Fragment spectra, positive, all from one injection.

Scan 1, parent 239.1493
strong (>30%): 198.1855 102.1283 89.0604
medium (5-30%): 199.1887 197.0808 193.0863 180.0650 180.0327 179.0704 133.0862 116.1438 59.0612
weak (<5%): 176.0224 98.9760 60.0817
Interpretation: Ion formula C10H23O6+; adduct and structure open. Much of the strong signal is not assigned to this ion. Retention 105 s.

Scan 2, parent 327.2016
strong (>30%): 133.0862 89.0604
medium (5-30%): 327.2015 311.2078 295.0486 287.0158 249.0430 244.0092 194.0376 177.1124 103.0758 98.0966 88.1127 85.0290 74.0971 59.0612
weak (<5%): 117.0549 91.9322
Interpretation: Best structure, with high confidence: heptaethylene glycol, OCCOCCOCCOCCOCCOCCOCCO (C14H30O8, [M+H]+). This scan alone may not settle the call. Retention 105 s.
Fragment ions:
- 85.0290 C4H5O2+
- 89.0604 C4H9O2+
- 103.0758 C5H11O2+
- 117.0549 C5H9O3+
- 133.0862 C6H13O3+
- 177.1124 C8H17O4+
- 327.2015 precursor
Possible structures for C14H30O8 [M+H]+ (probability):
- heptaethylene glycol, OCCOCCOCCOCCOCCOCCOCCO, p=0.93
- none of these, p=0.07

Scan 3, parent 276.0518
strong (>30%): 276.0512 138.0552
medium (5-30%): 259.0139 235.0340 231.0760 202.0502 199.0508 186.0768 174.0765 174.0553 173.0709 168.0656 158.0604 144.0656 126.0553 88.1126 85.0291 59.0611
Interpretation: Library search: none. Formula: undetermined. Fragments with one fitting formula: 144.0656 C6H10NO3+, 85.0291 C4H5O2+, 59.0611 C2H7N2+. Retention 106 s.

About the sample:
Source: Homo sapiens
Instrument: Q-Exactive
Study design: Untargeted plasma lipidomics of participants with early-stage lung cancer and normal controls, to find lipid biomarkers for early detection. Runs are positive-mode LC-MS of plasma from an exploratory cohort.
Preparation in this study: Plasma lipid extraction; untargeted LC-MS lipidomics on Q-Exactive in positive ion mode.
Sample: clinical group: normal control; method: positive mode LC-MS, Q-Exactive; material: plasma
Project: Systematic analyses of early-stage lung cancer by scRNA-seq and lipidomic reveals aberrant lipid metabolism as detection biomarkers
